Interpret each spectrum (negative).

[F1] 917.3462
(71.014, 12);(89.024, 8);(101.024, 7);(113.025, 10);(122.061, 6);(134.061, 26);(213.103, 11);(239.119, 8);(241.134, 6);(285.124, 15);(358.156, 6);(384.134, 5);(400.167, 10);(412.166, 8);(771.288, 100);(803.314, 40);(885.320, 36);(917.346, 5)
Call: Mass differences fit CH4O to 885.320, C6H10O4 to 771.288. Low-mass fragments fit 122.061 C7H8NO-, 113.025 C5H5O3-, 101.024 C4H5O3-, 89.024 C3H5O3-, 71.014 C3H3O2-. No formula scored well. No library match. Collision energy 27.5.

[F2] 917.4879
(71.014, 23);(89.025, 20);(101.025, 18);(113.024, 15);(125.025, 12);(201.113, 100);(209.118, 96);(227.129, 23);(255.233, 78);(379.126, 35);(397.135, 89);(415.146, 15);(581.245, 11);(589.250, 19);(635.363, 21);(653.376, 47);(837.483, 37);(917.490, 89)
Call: Low-mass fragments fit 125.025 C6H5O3-, 113.024 C5H5O3-, 101.025 C4H5O3-, 89.025 C3H5O3-, 71.014 C3H3O2-. Often a marker: 113.024 (hexuronic acid or hexose fragment), 89.025 (lactate); isomers are possible. No formula scored well. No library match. Collision energy 27.5.

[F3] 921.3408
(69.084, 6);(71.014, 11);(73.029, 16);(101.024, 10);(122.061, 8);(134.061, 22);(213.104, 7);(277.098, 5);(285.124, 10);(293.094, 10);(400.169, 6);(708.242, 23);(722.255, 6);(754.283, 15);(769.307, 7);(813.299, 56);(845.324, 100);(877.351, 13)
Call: Mass differences fit CO2 to 877.351. Low-mass fragments fit 122.061 C7H8NO-, 101.024 C4H5O3-, 73.029 C3H5O2-, 71.014 C3H3O2-. No formula scored well. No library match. Collision energy 27.5.

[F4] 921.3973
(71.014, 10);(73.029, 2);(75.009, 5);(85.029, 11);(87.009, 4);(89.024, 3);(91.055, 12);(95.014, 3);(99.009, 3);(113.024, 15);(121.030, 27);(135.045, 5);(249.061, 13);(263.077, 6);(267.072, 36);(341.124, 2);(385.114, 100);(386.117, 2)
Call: Low-mass fragments fit 113.024 C5H5O3-, 91.055 C7H7-, 85.029 C4H5O2-, 75.009 C2H3O3-, 71.014 C3H3O2-. No formula scored well. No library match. Collision energy 27.5.

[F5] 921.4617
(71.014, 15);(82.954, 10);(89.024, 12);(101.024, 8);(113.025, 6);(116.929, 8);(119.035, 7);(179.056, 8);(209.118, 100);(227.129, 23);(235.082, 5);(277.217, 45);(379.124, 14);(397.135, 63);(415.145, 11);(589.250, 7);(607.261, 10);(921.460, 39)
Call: Low-mass fragments fit 119.035 C4H7O4-, 113.025 C5H5O3-, 101.024 C4H5O3-, 89.024 C3H5O3-, 71.014 C3H3O2-. No formula scored well. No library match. Collision energy 27.5.

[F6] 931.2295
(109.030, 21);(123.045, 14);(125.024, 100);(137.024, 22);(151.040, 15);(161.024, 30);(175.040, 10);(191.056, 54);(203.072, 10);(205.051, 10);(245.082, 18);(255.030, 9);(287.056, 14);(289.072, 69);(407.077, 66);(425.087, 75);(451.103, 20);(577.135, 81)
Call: C46H43O21-; most likely C45H42O19 as [M+HCOO]-. No structure assigned. Collision energy 27.5.
Peak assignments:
109.030: C6H5O2-
123.045: C7H7O2-
125.024: C6H5O3-
137.024: C7H5O3-
151.040: C8H7O3-
161.024: C9H5O3-
175.040: C10H7O3-
191.056: C7H11O6-
203.072: C12H11O3-
205.051: C11H9O4-
245.082: C14H13O4-
287.056: C15H11O6-
289.072: C15H13O6-
407.077: C22H15O8-
425.087: C22H17O9-
451.103: C24H19O9-
577.135: C30H25O12-

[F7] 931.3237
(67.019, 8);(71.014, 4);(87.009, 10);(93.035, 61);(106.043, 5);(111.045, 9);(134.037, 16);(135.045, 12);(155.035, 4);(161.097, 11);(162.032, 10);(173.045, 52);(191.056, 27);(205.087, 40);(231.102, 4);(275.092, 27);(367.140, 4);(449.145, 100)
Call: Low-mass fragments fit 111.045 C6H7O2-, 93.035 C6H5O-, 87.009 C3H3O3-, 67.019 C4H3O-. Often a marker: 93.035 (phenolate); isomers are possible. No formula scored well. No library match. Collision energy 27.5.

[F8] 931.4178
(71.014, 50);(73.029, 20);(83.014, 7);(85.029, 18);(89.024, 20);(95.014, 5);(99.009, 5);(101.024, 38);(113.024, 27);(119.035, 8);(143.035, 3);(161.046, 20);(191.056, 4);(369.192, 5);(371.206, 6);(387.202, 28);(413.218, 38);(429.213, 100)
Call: Low-mass fragments fit 161.046 C6H9O5-, 113.024 C5H5O3-, 101.024 C4H5O3-, 95.014 C5H3O2-, 89.024 C3H5O3-, 85.029 C4H5O2-, 83.014 C4H3O2-, 73.029 C3H5O2-, 71.014 C3H3O2-. Often a marker: 161.046 (hexose fragment), 113.024 (hexuronic acid or hexose fragment), 89.024 (lactate); isomers are possible. No formula scored well. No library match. Collision energy 27.5.

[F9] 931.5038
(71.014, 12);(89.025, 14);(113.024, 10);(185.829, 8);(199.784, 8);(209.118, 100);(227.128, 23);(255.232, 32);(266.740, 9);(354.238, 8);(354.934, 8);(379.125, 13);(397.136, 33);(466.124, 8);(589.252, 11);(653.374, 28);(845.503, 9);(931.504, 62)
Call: Low-mass fragments fit 113.024 C5H5O3-, 89.025 C3H5O3-, 71.014 C3H3O2-. No formula scored well. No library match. Collision energy 27.5.

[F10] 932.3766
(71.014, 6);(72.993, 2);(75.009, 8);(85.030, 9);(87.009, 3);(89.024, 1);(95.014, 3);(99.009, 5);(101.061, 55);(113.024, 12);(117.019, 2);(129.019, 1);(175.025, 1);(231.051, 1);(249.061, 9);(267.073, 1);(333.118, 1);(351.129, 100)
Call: Low-mass fragments fit 113.024 C5H5O3-, 101.061 C5H9O2-, 85.030 C4H5O2-, 75.009 C2H3O3-, 71.014 C3H3O2-. No formula scored well. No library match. Collision energy 27.5.

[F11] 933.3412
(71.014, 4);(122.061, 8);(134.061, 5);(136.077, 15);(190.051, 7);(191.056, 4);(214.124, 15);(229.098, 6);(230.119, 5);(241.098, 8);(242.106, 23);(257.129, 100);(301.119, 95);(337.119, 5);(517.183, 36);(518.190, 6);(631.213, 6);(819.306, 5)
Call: Low-mass fragments fit 136.077 C8H10NO-, 122.061 C7H8NO-. No formula scored well. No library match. Collision energy 27.5.

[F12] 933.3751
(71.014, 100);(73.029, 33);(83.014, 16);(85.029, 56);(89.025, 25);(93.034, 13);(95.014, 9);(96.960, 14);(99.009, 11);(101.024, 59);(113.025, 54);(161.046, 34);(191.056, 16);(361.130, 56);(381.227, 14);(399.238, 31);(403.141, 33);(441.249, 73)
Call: Low-mass fragments fit 161.046 C6H9O5-, 113.025 C5H5O3-, 101.024 C4H5O3-, 99.009 C4H3O3-, 95.014 C5H3O2-, 93.034 C6H5O-, 89.025 C3H5O3-, 85.029 C4H5O2-, 83.014 C4H3O2-, 73.029 C3H5O2-, 71.014 C3H3O2-. Often a marker: 161.046 (hexose fragment), 113.025 (hexuronic acid or hexose fragment), 89.025 (lactate); isomers are possible. No formula scored well. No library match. Collision energy 27.5.

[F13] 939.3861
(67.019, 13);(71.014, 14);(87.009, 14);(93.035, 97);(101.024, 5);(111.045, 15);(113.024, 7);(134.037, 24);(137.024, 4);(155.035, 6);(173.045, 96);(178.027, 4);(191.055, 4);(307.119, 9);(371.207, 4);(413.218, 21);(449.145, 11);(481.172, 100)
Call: Low-mass fragments fit 113.024 C5H5O3-, 111.045 C6H7O2-, 101.024 C4H5O3-, 93.035 C6H5O-, 87.009 C3H3O3-, 71.014 C3H3O2-, 67.019 C4H3O-. Often a marker: 93.035 (phenolate); isomers are possible. No formula scored well. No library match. Collision energy 27.5.

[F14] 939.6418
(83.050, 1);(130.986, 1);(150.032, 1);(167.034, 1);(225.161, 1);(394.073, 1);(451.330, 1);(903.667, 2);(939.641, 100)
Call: Mass differences fit HCl to 903.667. Low-mass fragments fit 83.050 C5H7O-. No formula scored well. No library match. Collision energy 27.5.

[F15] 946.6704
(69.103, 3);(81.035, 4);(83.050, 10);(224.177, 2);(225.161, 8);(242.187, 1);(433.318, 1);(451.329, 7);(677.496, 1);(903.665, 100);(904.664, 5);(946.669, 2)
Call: Mass differences fit HNCO to 903.665. Low-mass fragments fit 83.050 C5H7O-. No formula scored well. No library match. Collision energy 27.5.

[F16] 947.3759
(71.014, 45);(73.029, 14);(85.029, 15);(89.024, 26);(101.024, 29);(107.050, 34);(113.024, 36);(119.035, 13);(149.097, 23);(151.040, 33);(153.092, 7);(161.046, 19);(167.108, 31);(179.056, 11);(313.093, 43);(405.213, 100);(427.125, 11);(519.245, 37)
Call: Ion formula probably C43H63O23-. Collision energy 27.5.
Peak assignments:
71.014: C3H3O2-
73.029: C3H5O2-
85.029: C4H5O2-
89.024: C3H5O3-
101.024: C4H5O3-
107.050: C7H7O-
113.024: C5H5O3-
119.035: C4H7O4-
149.097: C10H13O-
151.040: C8H7O3-
153.092: C9H13O2-
161.046: C6H9O5-
167.108: C10H15O2-
179.056: C6H11O6-
313.093: C14H17O8-
405.213: C19H33O9-
427.125: C19H23O11-
519.245: C24H39O12-

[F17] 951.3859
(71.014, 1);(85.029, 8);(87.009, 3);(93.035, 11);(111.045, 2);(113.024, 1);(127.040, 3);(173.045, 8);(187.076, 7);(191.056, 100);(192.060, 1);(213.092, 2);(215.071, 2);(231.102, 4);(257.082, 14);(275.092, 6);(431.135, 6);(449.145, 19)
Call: Low-mass fragments fit 93.035 C6H5O-, 85.029 C4H5O2-. No formula scored well. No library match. Collision energy 27.5.

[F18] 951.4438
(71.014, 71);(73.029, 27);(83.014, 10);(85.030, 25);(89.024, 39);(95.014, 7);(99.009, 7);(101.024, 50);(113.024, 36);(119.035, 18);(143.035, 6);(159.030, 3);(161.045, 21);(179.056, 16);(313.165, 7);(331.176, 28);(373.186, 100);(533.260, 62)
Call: Ion formula probably C44H71O22-. Collision energy 27.5.
Peak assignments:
71.014: C3H3O2-
73.029: C3H5O2-
83.014: C4H3O2-
85.030: C4H5O2-
89.024: C3H5O3-
95.014: C5H3O2-
99.009: C4H3O3-
101.024: C4H5O3-
113.024: C5H5O3-
119.035: C4H7O4-
143.035: C6H7O4-
161.045: C6H9O5-
179.056: C6H11O6-
313.165: C16H25O6-
331.176: C16H27O7-
373.186: C18H29O8-
533.260: C25H41O12-

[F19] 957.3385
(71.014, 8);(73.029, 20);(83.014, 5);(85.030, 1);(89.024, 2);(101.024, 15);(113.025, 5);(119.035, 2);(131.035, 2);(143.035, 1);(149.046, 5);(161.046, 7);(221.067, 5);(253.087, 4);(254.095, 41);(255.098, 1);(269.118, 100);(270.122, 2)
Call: Low-mass fragments fit 161.046 C6H9O5-, 113.025 C5H5O3-, 101.024 C4H5O3-, 73.029 C3H5O2-, 71.014 C3H3O2-. No formula scored well. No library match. Collision energy 27.5.

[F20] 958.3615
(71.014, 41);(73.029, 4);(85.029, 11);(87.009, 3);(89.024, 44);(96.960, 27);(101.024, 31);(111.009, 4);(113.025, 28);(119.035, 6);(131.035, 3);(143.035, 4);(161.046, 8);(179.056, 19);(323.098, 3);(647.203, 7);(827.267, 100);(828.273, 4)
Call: C36H64NO28-; most likely C35H63NO26 as [M+HCOO]-. No structure assigned. Collision energy 27.5.
Peak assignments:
71.014: C3H3O2-
85.029: C4H5O2-
89.024: C3H5O3-
101.024: C4H5O3-
113.025: C5H5O3-
119.035: C4H7O4-
161.046: C6H9O5-
179.056: C6H11O6-
647.203: C24H39O20-
827.267: C30H51O26-

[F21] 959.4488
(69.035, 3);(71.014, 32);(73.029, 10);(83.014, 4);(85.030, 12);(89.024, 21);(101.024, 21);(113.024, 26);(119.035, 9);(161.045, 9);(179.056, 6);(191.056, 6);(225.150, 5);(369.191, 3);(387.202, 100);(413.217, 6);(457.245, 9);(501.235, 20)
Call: Ion formula probably C46H71O21-. Collision energy 27.5.
Peak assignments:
71.014: C3H3O2-
73.029: C3H5O2-
85.030: C4H5O2-
89.024: C3H5O3-
101.024: C4H5O3-
113.024: C5H5O3-
119.035: C4H7O4-
161.045: C6H9O5-
179.056: C6H11O6-
191.056: C7H11O6-
225.150: C13H21O3-
387.202: C19H31O8-
413.217: C21H33O8-
457.245: C23H37O9-
501.235: C24H37O11-

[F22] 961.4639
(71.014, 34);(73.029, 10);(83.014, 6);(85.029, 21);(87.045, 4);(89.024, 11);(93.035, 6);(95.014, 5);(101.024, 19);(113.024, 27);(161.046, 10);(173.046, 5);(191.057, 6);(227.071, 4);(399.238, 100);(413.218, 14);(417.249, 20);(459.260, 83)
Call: Low-mass fragments fit 161.046 C6H9O5-, 113.024 C5H5O3-, 101.024 C4H5O3-, 93.035 C6H5O-, 89.024 C3H5O3-, 85.029 C4H5O2-, 83.014 C4H3O2-, 73.029 C3H5O2-, 71.014 C3H3O2-. Often a marker: 113.024 (hexuronic acid or hexose fragment); isomers are possible. No formula scored well. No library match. Collision energy 27.5.

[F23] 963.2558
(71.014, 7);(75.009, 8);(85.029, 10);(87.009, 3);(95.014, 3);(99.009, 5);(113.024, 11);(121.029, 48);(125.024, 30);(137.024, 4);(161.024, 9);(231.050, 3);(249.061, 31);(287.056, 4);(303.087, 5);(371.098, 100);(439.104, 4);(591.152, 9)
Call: Low-mass fragments fit 125.024 C6H5O3-, 113.024 C5H5O3-, 99.009 C4H3O3-, 85.029 C4H5O2-, 75.009 C2H3O3-, 71.014 C3H3O2-. No formula scored well. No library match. Collision energy 27.5.

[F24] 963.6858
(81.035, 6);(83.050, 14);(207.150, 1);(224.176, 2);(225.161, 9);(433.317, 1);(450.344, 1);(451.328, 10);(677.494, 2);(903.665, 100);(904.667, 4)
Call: Tentatively O=C1CCCCC(=O)NCCCCCCNC(=O)CCCCC(=O)NCCCCCCNC(=O)CCCCC(=O)NCCCCCCNC(=O)CCCCC(=O)NCCCCCCN1 (C48H88N8O8, [M+CH3COO]-). Collision energy 27.5.
Chance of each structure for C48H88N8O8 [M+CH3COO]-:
O=C1CCCCC(=O)NCCCCCCNC(=O)CCCCC(=O)NCCCCCCNC(=O)CCCCC(=O)NCCCCCCNC(=O)CCCCC(=O)NCCCCCCN1 (0.68)
something else (0.32)
Peak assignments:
81.035: C5H5O-
83.050: C5H7O-
225.161: C12H21N2O2-
903.665: C48H87N8O8- (C2H4O2 lost)

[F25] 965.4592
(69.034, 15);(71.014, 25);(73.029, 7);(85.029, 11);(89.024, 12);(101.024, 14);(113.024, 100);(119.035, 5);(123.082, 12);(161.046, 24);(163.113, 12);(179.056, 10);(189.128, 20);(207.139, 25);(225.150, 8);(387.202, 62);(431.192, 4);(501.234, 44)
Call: Ion formula probably C45H73O22-. Collision energy 27.5.
Peak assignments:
69.034: C4H5O-
71.014: C3H3O2-
73.029: C3H5O2-
85.029: C4H5O2-
89.024: C3H5O3-
101.024: C4H5O3-
113.024: C5H5O3-
119.035: C4H7O4-
123.082: C8H11O-
161.046: C6H9O5-
163.113: C11H15O-
179.056: C6H11O6-
189.128: C13H17O-
207.139: C13H19O2-
225.150: C13H21O3-
387.202: C19H31O8-
501.234: C24H37O11-

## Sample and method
Organism listed for the study: Stemona japonica
Mass spectrometer: Q Exactive
Dataset: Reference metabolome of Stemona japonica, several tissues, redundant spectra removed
